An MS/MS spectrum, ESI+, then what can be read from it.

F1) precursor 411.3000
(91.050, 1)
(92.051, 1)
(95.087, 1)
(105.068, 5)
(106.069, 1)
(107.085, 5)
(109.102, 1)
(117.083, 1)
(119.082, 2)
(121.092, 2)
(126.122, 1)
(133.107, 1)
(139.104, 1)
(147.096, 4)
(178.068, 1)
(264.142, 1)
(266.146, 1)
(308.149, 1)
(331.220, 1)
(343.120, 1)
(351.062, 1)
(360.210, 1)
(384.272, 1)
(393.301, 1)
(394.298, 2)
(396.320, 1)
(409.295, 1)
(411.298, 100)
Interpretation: Fragments with one fitting formula: 109.102 C8H13+, 95.087 C7H11+. Formula: undetermined. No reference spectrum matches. Retention time: 15.5 min.

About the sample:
Source: Bacteria (unidentified marine isolate)
MS platform: micrOTOF-Q II
Material: bacterial culture extract
Medium: A1 liquid medium
Extract: ethyl acetate
Method: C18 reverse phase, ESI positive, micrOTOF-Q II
Insecticidal activity class: C
Dataset: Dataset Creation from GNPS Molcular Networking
Keywords: Marine, Bacteria
